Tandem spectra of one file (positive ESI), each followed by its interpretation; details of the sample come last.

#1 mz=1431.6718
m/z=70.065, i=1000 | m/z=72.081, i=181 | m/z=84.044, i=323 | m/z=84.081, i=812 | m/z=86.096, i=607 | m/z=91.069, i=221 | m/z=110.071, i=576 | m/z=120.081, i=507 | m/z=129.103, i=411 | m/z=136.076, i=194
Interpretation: Low-mass fragments fit 136.076 C8H10NO+, 129.103 C6H13N2O+, 120.081 C8H10N+, 110.071 C5H8N3+, 86.096 C5H12N+, 84.081 C5H10N+, 84.044 C4H6NO+, 72.081 C4H10N+, 70.065 C4H8N+. Possible markers: 136.076 (tyrosine immonium), 120.081 (phenylalanine immonium), 110.071 (histidine immonium). No formula scored well. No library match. RT 5.3 min.

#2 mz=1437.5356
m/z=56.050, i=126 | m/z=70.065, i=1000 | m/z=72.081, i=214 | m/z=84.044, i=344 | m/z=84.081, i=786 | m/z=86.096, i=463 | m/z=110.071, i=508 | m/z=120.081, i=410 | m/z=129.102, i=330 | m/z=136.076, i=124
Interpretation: Low-mass fragments fit 136.076 C8H10NO+, 129.102 C6H13N2O+, 120.081 C8H10N+, 110.071 C5H8N3+, 86.096 C5H12N+, 84.081 C5H10N+, 84.044 C4H6NO+, 72.081 C4H10N+, 70.065 C4H8N+, 56.050 C3H6N+. Possible markers: 120.081 (phenylalanine immonium), 110.071 (histidine immonium), 86.096 (leucine or isoleucine immonium). No formula scored well. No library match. RT 5.3 min.

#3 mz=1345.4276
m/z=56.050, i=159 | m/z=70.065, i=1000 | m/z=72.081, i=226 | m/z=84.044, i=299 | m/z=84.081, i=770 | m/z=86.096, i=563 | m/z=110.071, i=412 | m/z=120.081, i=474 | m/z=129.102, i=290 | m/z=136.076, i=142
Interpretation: Low-mass fragments fit 136.076 C8H10NO+, 129.102 C6H13N2O+, 120.081 C8H10N+, 110.071 C5H8N3+, 86.096 C5H12N+, 84.081 C5H10N+, 84.044 C4H6NO+, 72.081 C4H10N+, 70.065 C4H8N+, 56.050 C3H6N+. Possible markers: 120.081 (phenylalanine immonium), 110.071 (histidine immonium), 86.096 (leucine or isoleucine immonium). No formula scored well. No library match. RT 5.3 min.

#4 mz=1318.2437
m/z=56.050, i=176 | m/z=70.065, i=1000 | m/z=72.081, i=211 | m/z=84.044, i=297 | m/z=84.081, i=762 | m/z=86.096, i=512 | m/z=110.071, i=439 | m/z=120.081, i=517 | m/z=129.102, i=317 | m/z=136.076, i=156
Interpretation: Low-mass fragments fit 136.076 C8H10NO+, 129.102 C6H13N2O+, 120.081 C8H10N+, 110.071 C5H8N3+, 86.096 C5H12N+, 84.081 C5H10N+, 84.044 C4H6NO+, 72.081 C4H10N+, 70.065 C4H8N+, 56.050 C3H6N+. Possible markers: 136.076 (tyrosine immonium), 120.081 (phenylalanine immonium), 110.071 (histidine immonium). No formula scored well. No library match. RT 5.3 min.

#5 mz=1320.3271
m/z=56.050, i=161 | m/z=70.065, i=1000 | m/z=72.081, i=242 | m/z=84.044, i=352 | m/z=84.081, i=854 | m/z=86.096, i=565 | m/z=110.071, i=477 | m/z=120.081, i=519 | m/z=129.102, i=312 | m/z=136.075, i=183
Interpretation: Low-mass fragments fit 136.075 C8H10NO+, 129.102 C6H13N2O+, 120.081 C8H10N+, 110.071 C5H8N3+, 86.096 C5H12N+, 84.081 C5H10N+, 84.044 C4H6NO+, 72.081 C4H10N+, 70.065 C4H8N+, 56.050 C3H6N+. Possible markers: 136.075 (tyrosine immonium), 120.081 (phenylalanine immonium), 110.071 (histidine immonium). No formula scored well. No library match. RT 5.3 min.

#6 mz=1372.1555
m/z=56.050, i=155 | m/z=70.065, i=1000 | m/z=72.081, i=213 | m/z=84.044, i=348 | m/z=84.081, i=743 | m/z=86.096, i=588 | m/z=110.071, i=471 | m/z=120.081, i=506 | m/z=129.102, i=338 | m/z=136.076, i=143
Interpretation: Low-mass fragments fit 136.076 C8H10NO+, 129.102 C6H13N2O+, 120.081 C8H10N+, 110.071 C5H8N3+, 86.096 C5H12N+, 84.081 C5H10N+, 84.044 C4H6NO+, 72.081 C4H10N+, 70.065 C4H8N+, 56.050 C3H6N+. Possible markers: 120.081 (phenylalanine immonium), 110.071 (histidine immonium), 86.096 (leucine or isoleucine immonium). No formula scored well. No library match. RT 5.3 min.

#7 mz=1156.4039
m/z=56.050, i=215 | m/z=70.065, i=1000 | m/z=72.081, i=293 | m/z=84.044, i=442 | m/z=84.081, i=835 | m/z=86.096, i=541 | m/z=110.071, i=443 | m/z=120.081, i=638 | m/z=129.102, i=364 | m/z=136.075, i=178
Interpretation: Low-mass fragments fit 136.075 C8H10NO+, 129.102 C6H13N2O+, 120.081 C8H10N+, 110.071 C5H8N3+, 86.096 C5H12N+, 84.081 C5H10N+, 84.044 C4H6NO+, 72.081 C4H10N+, 70.065 C4H8N+, 56.050 C3H6N+. Possible markers: 136.075 (tyrosine immonium), 120.081 (phenylalanine immonium), 110.071 (histidine immonium). No formula scored well. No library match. RT 5.3 min.

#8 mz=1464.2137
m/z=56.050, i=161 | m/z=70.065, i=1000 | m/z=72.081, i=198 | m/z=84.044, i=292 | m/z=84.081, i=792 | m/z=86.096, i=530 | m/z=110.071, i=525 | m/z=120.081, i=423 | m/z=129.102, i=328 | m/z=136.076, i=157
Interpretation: Low-mass fragments fit 136.076 C8H10NO+, 129.102 C6H13N2O+, 120.081 C8H10N+, 110.071 C5H8N3+, 86.096 C5H12N+, 84.081 C5H10N+, 84.044 C4H6NO+, 72.081 C4H10N+, 70.065 C4H8N+, 56.050 C3H6N+. Possible markers: 136.076 (tyrosine immonium), 120.081 (phenylalanine immonium), 110.071 (histidine immonium). No formula scored well. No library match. RT 5.3 min.

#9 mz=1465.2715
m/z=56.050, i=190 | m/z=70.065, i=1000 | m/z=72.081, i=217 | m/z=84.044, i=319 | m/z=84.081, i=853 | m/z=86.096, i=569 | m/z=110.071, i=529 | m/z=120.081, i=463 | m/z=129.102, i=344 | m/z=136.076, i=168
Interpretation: Low-mass fragments fit 136.076 C8H10NO+, 129.102 C6H13N2O+, 120.081 C8H10N+, 110.071 C5H8N3+, 86.096 C5H12N+, 84.081 C5H10N+, 84.044 C4H6NO+, 72.081 C4H10N+, 70.065 C4H8N+, 56.050 C3H6N+. Possible markers: 136.076 (tyrosine immonium), 120.081 (phenylalanine immonium), 110.071 (histidine immonium). No formula scored well. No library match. RT 5.4 min.

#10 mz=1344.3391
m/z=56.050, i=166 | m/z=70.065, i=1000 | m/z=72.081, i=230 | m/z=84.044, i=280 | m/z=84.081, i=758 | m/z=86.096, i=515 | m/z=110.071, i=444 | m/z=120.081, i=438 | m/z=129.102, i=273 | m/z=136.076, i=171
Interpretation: Low-mass fragments fit 136.076 C8H10NO+, 129.102 C6H13N2O+, 120.081 C8H10N+, 110.071 C5H8N3+, 86.096 C5H12N+, 84.081 C5H10N+, 84.044 C4H6NO+, 72.081 C4H10N+, 70.065 C4H8N+, 56.050 C3H6N+. Possible markers: 136.076 (tyrosine immonium), 120.081 (phenylalanine immonium), 110.071 (histidine immonium). No formula scored well. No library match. RT 5.4 min.

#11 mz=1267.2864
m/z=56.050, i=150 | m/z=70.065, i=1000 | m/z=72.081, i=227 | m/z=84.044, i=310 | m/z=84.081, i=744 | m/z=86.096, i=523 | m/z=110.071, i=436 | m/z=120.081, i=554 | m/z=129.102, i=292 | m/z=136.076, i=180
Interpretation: Low-mass fragments fit 136.076 C8H10NO+, 129.102 C6H13N2O+, 120.081 C8H10N+, 110.071 C5H8N3+, 86.096 C5H12N+, 84.081 C5H10N+, 84.044 C4H6NO+, 72.081 C4H10N+, 70.065 C4H8N+, 56.050 C3H6N+. Possible markers: 136.076 (tyrosine immonium), 120.081 (phenylalanine immonium), 110.071 (histidine immonium). No formula scored well. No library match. RT 5.4 min.

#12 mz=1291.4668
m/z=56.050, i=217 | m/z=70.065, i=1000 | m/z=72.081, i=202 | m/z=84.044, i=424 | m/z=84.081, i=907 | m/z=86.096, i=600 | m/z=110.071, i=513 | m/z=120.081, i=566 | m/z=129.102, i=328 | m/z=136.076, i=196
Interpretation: Low-mass fragments fit 136.076 C8H10NO+, 129.102 C6H13N2O+, 120.081 C8H10N+, 110.071 C5H8N3+, 86.096 C5H12N+, 84.081 C5H10N+, 84.044 C4H6NO+, 72.081 C4H10N+, 70.065 C4H8N+, 56.050 C3H6N+. Possible markers: 136.076 (tyrosine immonium), 120.081 (phenylalanine immonium), 110.071 (histidine immonium). No formula scored well. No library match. RT 5.4 min.

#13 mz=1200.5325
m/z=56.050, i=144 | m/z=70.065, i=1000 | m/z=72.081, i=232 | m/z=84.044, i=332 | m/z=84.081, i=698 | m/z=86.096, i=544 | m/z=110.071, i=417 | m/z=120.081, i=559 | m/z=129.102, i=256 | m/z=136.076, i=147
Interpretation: Low-mass fragments fit 136.076 C8H10NO+, 129.102 C6H13N2O+, 120.081 C8H10N+, 110.071 C5H8N3+, 86.096 C5H12N+, 84.081 C5H10N+, 84.044 C4H6NO+, 72.081 C4H10N+, 70.065 C4H8N+, 56.050 C3H6N+. Possible markers: 120.081 (phenylalanine immonium), 110.071 (histidine immonium), 86.096 (leucine or isoleucine immonium). No formula scored well. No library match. RT 5.4 min.

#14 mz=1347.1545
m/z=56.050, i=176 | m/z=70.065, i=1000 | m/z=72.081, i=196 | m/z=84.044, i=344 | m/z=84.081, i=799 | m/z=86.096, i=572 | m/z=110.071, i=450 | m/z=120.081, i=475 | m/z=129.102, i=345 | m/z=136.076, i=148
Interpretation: Low-mass fragments fit 136.076 C8H10NO+, 129.102 C6H13N2O+, 120.081 C8H10N+, 110.071 C5H8N3+, 86.096 C5H12N+, 84.081 C5H10N+, 84.044 C4H6NO+, 72.081 C4H10N+, 70.065 C4H8N+, 56.050 C3H6N+. Possible markers: 120.081 (phenylalanine immonium), 110.071 (histidine immonium), 86.096 (leucine or isoleucine immonium). No formula scored well. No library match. RT 5.4 min.

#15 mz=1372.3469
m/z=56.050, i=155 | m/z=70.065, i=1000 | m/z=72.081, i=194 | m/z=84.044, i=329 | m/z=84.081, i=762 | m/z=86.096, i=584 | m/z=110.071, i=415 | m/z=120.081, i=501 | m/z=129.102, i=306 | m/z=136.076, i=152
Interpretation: Low-mass fragments fit 136.076 C8H10NO+, 129.102 C6H13N2O+, 120.081 C8H10N+, 110.071 C5H8N3+, 86.096 C5H12N+, 84.081 C5H10N+, 84.044 C4H6NO+, 72.081 C4H10N+, 70.065 C4H8N+, 56.050 C3H6N+. Possible markers: 136.076 (tyrosine immonium), 120.081 (phenylalanine immonium), 110.071 (histidine immonium). No formula scored well. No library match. RT 5.4 min.

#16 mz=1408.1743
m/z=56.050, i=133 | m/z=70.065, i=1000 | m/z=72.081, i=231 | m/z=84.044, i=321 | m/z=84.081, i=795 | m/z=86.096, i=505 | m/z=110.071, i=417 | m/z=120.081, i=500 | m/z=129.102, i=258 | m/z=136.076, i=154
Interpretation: Low-mass fragments fit 136.076 C8H10NO+, 129.102 C6H13N2O+, 120.081 C8H10N+, 110.071 C5H8N3+, 86.096 C5H12N+, 84.081 C5H10N+, 84.044 C4H6NO+, 72.081 C4H10N+, 70.065 C4H8N+, 56.050 C3H6N+. Possible markers: 136.076 (tyrosine immonium), 120.081 (phenylalanine immonium), 110.071 (histidine immonium). No formula scored well. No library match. RT 5.4 min.

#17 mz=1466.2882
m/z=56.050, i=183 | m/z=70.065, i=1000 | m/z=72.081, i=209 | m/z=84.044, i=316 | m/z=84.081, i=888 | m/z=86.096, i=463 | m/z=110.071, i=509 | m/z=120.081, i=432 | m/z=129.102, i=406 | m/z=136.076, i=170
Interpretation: Low-mass fragments fit 136.076 C8H10NO+, 129.102 C6H13N2O+, 120.081 C8H10N+, 110.071 C5H8N3+, 86.096 C5H12N+, 84.081 C5H10N+, 84.044 C4H6NO+, 72.081 C4H10N+, 70.065 C4H8N+, 56.050 C3H6N+. Possible markers: 136.076 (tyrosine immonium), 120.081 (phenylalanine immonium), 110.071 (histidine immonium). No formula scored well. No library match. RT 5.4 min.

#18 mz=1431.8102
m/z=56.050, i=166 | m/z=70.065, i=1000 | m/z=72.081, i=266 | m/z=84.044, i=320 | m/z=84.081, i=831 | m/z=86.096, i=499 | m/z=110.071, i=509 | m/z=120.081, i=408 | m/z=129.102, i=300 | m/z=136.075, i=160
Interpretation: Low-mass fragments fit 136.075 C8H10NO+, 129.102 C6H13N2O+, 120.081 C8H10N+, 110.071 C5H8N3+, 86.096 C5H12N+, 84.081 C5H10N+, 84.044 C4H6NO+, 72.081 C4H10N+, 70.065 C4H8N+, 56.050 C3H6N+. Possible markers: 136.075 (tyrosine immonium), 120.081 (phenylalanine immonium), 110.071 (histidine immonium). No formula scored well. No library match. RT 5.4 min.

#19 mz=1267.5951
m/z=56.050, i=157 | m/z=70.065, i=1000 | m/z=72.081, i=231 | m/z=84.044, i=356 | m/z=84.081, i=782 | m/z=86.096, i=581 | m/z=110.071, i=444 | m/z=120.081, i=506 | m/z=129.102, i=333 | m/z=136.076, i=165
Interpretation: Low-mass fragments fit 136.076 C8H10NO+, 129.102 C6H13N2O+, 120.081 C8H10N+, 110.071 C5H8N3+, 86.096 C5H12N+, 84.081 C5H10N+, 84.044 C4H6NO+, 72.081 C4H10N+, 70.065 C4H8N+, 56.050 C3H6N+. Possible markers: 136.076 (tyrosine immonium), 120.081 (phenylalanine immonium), 110.071 (histidine immonium). No formula scored well. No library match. RT 5.4 min.

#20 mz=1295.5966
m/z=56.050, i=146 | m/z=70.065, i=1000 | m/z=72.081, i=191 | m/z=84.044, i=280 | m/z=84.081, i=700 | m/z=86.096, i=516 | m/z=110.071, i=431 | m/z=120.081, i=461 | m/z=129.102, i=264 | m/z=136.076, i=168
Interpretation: Low-mass fragments fit 136.076 C8H10NO+, 129.102 C6H13N2O+, 120.081 C8H10N+, 110.071 C5H8N3+, 86.096 C5H12N+, 84.081 C5H10N+, 84.044 C4H6NO+, 72.081 C4H10N+, 70.065 C4H8N+, 56.050 C3H6N+. Possible markers: 136.076 (tyrosine immonium), 120.081 (phenylalanine immonium), 110.071 (histidine immonium). No formula scored well. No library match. RT 5.4 min.

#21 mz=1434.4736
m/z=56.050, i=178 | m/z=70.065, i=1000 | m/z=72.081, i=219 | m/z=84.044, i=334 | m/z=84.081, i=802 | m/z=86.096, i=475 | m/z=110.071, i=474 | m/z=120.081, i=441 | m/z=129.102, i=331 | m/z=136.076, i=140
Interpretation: Low-mass fragments fit 136.076 C8H10NO+, 129.102 C6H13N2O+, 120.081 C8H10N+, 110.071 C5H8N3+, 86.096 C5H12N+, 84.081 C5H10N+, 84.044 C4H6NO+, 72.081 C4H10N+, 70.065 C4H8N+, 56.050 C3H6N+. Possible markers: 120.081 (phenylalanine immonium), 110.071 (histidine immonium), 86.096 (leucine or isoleucine immonium). No formula scored well. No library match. RT 5.5 min.

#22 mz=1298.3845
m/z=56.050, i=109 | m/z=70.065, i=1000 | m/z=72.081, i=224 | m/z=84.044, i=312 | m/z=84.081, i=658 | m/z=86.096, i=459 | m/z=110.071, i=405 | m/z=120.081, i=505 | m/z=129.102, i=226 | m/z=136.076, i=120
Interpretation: Low-mass fragments fit 136.076 C8H10NO+, 129.102 C6H13N2O+, 120.081 C8H10N+, 110.071 C5H8N3+, 86.096 C5H12N+, 84.081 C5H10N+, 84.044 C4H6NO+, 72.081 C4H10N+, 70.065 C4H8N+, 56.050 C3H6N+. Possible markers: 120.081 (phenylalanine immonium), 110.071 (histidine immonium), 86.096 (leucine or isoleucine immonium). No formula scored well. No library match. RT 5.5 min.

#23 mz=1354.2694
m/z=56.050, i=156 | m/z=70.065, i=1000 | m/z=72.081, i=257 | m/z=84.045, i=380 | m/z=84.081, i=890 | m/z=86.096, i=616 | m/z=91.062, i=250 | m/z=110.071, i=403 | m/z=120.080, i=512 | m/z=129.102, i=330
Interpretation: Low-mass fragments fit 129.102 C6H13N2O+, 120.080 C8H10N+, 110.071 C5H8N3+, 86.096 C5H12N+, 84.081 C5H10N+, 84.045 C4H6NO+, 72.081 C4H10N+, 70.065 C4H8N+, 56.050 C3H6N+. Possible markers: 120.080 (phenylalanine immonium), 110.071 (histidine immonium), 86.096 (leucine or isoleucine immonium). No formula scored well. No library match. RT 5.5 min.

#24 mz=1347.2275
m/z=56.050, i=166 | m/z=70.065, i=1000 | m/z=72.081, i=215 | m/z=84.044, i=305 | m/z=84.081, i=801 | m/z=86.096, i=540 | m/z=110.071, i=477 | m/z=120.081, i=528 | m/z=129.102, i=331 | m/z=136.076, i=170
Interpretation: Low-mass fragments fit 136.076 C8H10NO+, 129.102 C6H13N2O+, 120.081 C8H10N+, 110.071 C5H8N3+, 86.096 C5H12N+, 84.081 C5H10N+, 84.044 C4H6NO+, 72.081 C4H10N+, 70.065 C4H8N+, 56.050 C3H6N+. Possible markers: 136.076 (tyrosine immonium), 120.081 (phenylalanine immonium), 110.071 (histidine immonium). No formula scored well. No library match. RT 5.5 min.

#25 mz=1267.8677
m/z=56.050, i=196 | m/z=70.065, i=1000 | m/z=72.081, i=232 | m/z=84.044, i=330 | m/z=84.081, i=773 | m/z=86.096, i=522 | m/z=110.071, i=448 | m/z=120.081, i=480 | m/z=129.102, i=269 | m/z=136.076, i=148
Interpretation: Low-mass fragments fit 136.076 C8H10NO+, 129.102 C6H13N2O+, 120.081 C8H10N+, 110.071 C5H8N3+, 86.096 C5H12N+, 84.081 C5H10N+, 84.044 C4H6NO+, 72.081 C4H10N+, 70.065 C4H8N+, 56.050 C3H6N+. Possible markers: 120.081 (phenylalanine immonium), 110.071 (histidine immonium), 86.096 (leucine or isoleucine immonium). No formula scored well. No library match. RT 5.5 min.

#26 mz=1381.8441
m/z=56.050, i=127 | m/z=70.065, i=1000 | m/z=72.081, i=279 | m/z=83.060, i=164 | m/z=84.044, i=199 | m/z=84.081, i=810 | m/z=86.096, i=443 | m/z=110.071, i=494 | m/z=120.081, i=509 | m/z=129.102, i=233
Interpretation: Low-mass fragments fit 129.102 C6H13N2O+, 120.081 C8H10N+, 110.071 C5H8N3+, 86.096 C5H12N+, 84.081 C5H10N+, 84.044 C4H6NO+, 83.060 C4H7N2+, 72.081 C4H10N+, 70.065 C4H8N+, 56.050 C3H6N+. Possible markers: 120.081 (phenylalanine immonium), 110.071 (histidine immonium), 86.096 (leucine or isoleucine immonium). No formula scored well. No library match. RT 5.5 min.

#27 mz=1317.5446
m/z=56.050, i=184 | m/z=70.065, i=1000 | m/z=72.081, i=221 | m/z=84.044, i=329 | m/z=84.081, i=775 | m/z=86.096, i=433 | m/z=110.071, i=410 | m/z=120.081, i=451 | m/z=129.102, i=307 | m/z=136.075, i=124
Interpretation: Low-mass fragments fit 136.075 C8H10NO+, 129.102 C6H13N2O+, 120.081 C8H10N+, 110.071 C5H8N3+, 86.096 C5H12N+, 84.081 C5H10N+, 84.044 C4H6NO+, 72.081 C4H10N+, 70.065 C4H8N+, 56.050 C3H6N+. Possible markers: 120.081 (phenylalanine immonium), 110.071 (histidine immonium), 86.096 (leucine or isoleucine immonium). No formula scored well. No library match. RT 5.5 min.

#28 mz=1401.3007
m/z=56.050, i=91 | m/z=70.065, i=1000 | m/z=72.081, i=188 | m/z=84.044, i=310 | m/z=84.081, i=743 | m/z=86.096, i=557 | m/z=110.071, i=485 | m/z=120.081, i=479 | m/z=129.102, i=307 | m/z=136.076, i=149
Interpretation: Low-mass fragments fit 136.076 C8H10NO+, 129.102 C6H13N2O+, 120.081 C8H10N+, 110.071 C5H8N3+, 86.096 C5H12N+, 84.081 C5H10N+, 84.044 C4H6NO+, 72.081 C4H10N+, 70.065 C4H8N+, 56.050 C3H6N+. Possible markers: 120.081 (phenylalanine immonium), 110.071 (histidine immonium), 86.096 (leucine or isoleucine immonium). No formula scored well. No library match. RT 5.5 min.

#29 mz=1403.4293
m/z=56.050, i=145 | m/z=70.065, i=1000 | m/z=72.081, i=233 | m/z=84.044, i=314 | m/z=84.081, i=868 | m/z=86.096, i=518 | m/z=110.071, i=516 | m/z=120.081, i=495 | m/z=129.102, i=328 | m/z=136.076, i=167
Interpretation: Low-mass fragments fit 136.076 C8H10NO+, 129.102 C6H13N2O+, 120.081 C8H10N+, 110.071 C5H8N3+, 86.096 C5H12N+, 84.081 C5H10N+, 84.044 C4H6NO+, 72.081 C4H10N+, 70.065 C4H8N+, 56.050 C3H6N+. Possible markers: 136.076 (tyrosine immonium), 120.081 (phenylalanine immonium), 110.071 (histidine immonium). No formula scored well. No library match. RT 5.6 min.

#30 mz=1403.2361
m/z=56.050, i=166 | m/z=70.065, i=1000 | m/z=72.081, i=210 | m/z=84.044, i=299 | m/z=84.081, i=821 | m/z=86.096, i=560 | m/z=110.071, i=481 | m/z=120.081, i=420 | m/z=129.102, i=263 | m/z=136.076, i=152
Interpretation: Low-mass fragments fit 136.076 C8H10NO+, 129.102 C6H13N2O+, 120.081 C8H10N+, 110.071 C5H8N3+, 86.096 C5H12N+, 84.081 C5H10N+, 84.044 C4H6NO+, 72.081 C4H10N+, 70.065 C4H8N+, 56.050 C3H6N+. Possible markers: 136.076 (tyrosine immonium), 120.081 (phenylalanine immonium), 110.071 (histidine immonium). No formula scored well. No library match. RT 5.6 min.

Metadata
Sample origin: Mus musculus
MS platform: Q Exactive
Extract: 70% methanol
Genotype: Baat knockout
Material: blood serum
Dataset: BAAT knockout mouse metabolome
